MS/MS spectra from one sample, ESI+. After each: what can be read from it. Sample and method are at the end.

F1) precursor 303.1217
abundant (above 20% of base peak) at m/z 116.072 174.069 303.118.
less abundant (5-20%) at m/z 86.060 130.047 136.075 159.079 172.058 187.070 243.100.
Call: Precursor loses C2H4O2 to 243.100. Small ions: 116.072 C5H10NO2+, 86.060 C4H8NO+. No formula scored well. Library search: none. Observed at 0.9 min.

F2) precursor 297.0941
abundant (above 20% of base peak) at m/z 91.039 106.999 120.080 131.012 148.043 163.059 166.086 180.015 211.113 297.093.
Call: Candidate ion formulas, none certain: C10H21N2O4S2+ (83% of fragment height). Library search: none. Observed at 1.0 min.

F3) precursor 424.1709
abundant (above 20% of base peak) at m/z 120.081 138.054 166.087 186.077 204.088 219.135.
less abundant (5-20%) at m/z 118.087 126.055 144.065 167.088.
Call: Tentatively Glu-Glu-Phe, NC(CCC(=O)O)C(=O)NC(CCC(=O)O)C(=O)NC(Cc1ccccc1)C(=O)O or a related isomer (C19H25N3O8, [M+H]+). A better scan would help confirm this. (p = 0.51). Observed at 1.0 min.
Annotated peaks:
219.135: C9H19N2O4+
204.088: C8H14NO5+
186.077: C8H12NO4+
166.087: C9H12NO2+
144.065: C6H10NO3+
138.054: C7H8NO2+
126.055: C6H8NO2+
120.081: C8H10N+
118.087: C5H12NO2+
Chance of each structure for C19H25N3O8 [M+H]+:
15% Glu-Glu-Phe, NC(CCC(=O)O)C(=O)NC(CCC(=O)O)C(=O)NC(Cc1ccccc1)C(=O)O
85% something else

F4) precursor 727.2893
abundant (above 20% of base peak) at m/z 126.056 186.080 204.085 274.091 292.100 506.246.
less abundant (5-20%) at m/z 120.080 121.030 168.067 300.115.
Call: No formula scored well. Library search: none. Observed at 1.2 min.

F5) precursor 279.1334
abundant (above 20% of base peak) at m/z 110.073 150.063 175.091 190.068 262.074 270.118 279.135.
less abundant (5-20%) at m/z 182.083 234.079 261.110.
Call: No formula scored well. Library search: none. Observed at 1.4 min.

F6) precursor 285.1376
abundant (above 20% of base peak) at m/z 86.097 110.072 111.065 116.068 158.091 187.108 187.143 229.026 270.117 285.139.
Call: Small ions: 86.097 C5H12N+. Possible markers: 86.097 (leucine or isoleucine immonium). Candidate ion formulas, none certain: C12H21N4O2S+ (73% of fragment height). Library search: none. Observed at 1.5 min.

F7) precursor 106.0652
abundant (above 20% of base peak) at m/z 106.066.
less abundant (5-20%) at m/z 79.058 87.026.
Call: Best ion formula, uncertain: C7H8N+. May be an in-source fragment. Observed at 2.0 min.

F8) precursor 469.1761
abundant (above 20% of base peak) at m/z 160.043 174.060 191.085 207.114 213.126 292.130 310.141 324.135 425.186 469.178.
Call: Precursor loses CO2 to 425.186. No formula scored well. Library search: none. Observed at 2.3 min.

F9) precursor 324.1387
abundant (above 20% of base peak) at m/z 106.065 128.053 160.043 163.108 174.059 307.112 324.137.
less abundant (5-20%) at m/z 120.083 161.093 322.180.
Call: Tentatively CC1(C)SC(CNC(=O)C(N)c2ccccc2)NC1C(=O)O or a related isomer (C15H21N3O3S, [M+H]+). Likely class: Carboxylic acids and derivatives. (p = 0.51). Observed at 2.6 min.
Annotated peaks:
324.137: C15H22N3O3S+ precursor
307.112: C15H19N2O3S+ (loss of NH3)
174.059: C7H12NO2S+
163.108: C6H15N2O3+
161.093: C6H13N2O3+
160.043: C6H10NO2S+
128.053: C6H10NS+
120.083: C5H14NS+
106.065: C7H8N+
Chance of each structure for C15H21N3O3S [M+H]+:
29% CC1(C)SC(CNC(=O)C(N)c2ccccc2)NC1C(=O)O
4% CC1(C)SC(C(N)C(=O)NCc2ccccc2)NC1C(=O)O
67% something else

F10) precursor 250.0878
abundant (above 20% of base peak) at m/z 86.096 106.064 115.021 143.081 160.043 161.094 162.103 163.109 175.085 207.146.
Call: Small ions: 86.096 C5H12N+. Candidate ion formulas, none certain: C13H16NO2S+ (57% of fragment height). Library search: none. Observed at 3.1 min.

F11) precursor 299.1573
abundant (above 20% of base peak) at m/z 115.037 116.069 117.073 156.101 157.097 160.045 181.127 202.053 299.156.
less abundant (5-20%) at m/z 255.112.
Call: Small ions: 116.069 C5H10NO2+. No formula scored well. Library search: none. Observed at 3.5 min.

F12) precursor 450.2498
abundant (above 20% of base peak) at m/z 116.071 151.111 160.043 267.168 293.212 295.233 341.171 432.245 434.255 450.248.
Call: Small ions: 116.071 C5H10NO2+. No formula scored well. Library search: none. Observed at 4.0 min.

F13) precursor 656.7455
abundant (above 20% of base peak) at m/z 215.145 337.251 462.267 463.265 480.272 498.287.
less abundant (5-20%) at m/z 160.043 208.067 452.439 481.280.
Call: No formula scored well. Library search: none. Observed at 4.1 min.

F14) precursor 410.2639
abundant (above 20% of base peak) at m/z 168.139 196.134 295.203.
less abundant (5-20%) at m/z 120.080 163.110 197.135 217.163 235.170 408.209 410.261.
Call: C21H36N3O5+; most likely C21H35N3O5 as [M+H]+. No structure assigned. Likely class: Carboxylic acids and derivatives. A better scan would help confirm this. (p = 0.88). Observed at 4.5 min.
Annotated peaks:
410.261: C21H36N3O5+ precursor
295.203: C16H27N2O3+
235.170: C15H23O2+
196.134: C11H18NO2+
168.139: C10H18NO+
120.080: C8H10N+

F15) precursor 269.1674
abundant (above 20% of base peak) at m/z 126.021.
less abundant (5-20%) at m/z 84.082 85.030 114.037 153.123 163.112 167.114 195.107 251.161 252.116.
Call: No formula scored well. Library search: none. Observed at 4.7 min.

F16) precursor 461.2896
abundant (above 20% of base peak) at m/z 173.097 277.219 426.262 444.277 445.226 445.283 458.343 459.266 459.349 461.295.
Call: Best ion formula, uncertain: C27H41O6+. A better scan would help confirm this. Some main peaks are unassigned, so the spectrum may be mixed. Observed at 5.3 min.

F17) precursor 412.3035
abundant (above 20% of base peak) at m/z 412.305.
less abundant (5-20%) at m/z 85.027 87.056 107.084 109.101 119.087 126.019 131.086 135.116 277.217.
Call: Best ion formula, uncertain: C23H42NO5+. A better scan would help confirm this. Observed at 5.3 min.

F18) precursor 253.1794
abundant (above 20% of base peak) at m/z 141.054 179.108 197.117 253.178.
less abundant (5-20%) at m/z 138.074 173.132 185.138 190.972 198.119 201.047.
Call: C15H25O3+; most likely C15H24O3 as [M+H]+. No structure assigned. (p = 0.72). Observed at 6.5 min.
Annotated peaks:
253.178: C15H25O3+ precursor
197.117: C11H17O3+ (loss of C4H8)
179.108: C11H15O2+ (loss of C4H10O)
173.132: C13H17+ (loss of C2H8O3)
141.054: C7H9O3+

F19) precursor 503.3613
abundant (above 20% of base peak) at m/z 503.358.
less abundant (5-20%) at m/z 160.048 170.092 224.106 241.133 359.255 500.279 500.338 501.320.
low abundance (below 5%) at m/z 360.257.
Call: No formula scored well. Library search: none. Observed at 6.7 min.

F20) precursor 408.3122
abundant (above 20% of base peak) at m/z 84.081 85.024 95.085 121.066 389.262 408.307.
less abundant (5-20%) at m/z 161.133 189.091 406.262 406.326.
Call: Best ion formula, uncertain: C24H42NO4+. A better scan would help confirm this. Observed at 7.1 min.

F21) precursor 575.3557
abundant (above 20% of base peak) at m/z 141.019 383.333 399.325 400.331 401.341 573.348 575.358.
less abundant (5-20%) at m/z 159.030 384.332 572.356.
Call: Precursor loses C6H8O6 to 399.325. No formula scored well. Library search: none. Observed at 7.4 min.

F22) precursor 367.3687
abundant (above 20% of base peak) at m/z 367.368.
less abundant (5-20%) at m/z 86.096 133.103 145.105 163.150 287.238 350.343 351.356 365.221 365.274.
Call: Best ion formula, uncertain: C23H47N2O+. Observed at 7.7 min.

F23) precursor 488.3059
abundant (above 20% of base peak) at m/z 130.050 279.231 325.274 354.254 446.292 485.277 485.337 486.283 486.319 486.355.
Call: Best ion formula, uncertain: C25H46NO6S+. A better scan would help confirm this. (p = 0.75). Observed at 8.2 min.
Annotated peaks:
446.292: C23H44NO5S+ (loss of C2H2O)
325.274: C20H37O3+
279.231: C18H31O2+
130.050: C5H8NO3+

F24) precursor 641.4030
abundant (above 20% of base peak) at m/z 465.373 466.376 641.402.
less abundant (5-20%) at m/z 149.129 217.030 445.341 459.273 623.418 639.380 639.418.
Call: Best ion formula, uncertain: C36H58NaO8+. Observed at 9.0 min.

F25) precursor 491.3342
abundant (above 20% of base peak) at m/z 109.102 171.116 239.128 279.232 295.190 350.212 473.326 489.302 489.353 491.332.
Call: Best ion formula, uncertain: C28H44N4NaO2+. The call may need more than this one scan. (p = 0.54). Observed at 9.7 min.
Annotated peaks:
491.332: C28H44N4NaO2+ precursor
473.326: C28H42N4NaO+ (loss of H2O)
279.232: C18H31O2+
171.116: C13H15+
109.102: C8H13+

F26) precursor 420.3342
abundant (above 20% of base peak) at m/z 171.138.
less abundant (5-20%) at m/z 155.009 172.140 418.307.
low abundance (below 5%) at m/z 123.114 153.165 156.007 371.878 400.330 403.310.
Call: Best ion formula, uncertain: C22H46NO6+. A better scan would help confirm this. (p = 0.81). Observed at 9.9 min.
Annotated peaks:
171.138: C10H19O2+

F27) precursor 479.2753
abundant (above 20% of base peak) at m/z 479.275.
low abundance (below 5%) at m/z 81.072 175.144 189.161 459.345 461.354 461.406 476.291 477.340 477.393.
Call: No formula scored well. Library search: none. Observed at 10.0 min.

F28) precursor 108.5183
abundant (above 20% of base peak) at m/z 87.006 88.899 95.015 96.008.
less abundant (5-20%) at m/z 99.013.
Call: No formula scored well. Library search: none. Observed at 10.0 min.

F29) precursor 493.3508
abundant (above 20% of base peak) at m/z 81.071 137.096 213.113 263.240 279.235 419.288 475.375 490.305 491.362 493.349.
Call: Best ion formula, uncertain: C29H49O6+. Another ion of the same compound would help confirm this. Some main peaks are unassigned, so the spectrum may be mixed. Observed at 10.4 min.

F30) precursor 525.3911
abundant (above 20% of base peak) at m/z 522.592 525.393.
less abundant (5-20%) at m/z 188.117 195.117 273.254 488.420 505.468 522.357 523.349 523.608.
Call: No formula scored well. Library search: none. Observed at 10.7 min.

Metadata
Source: Mus musculus
Acquired on: maXis
Preparation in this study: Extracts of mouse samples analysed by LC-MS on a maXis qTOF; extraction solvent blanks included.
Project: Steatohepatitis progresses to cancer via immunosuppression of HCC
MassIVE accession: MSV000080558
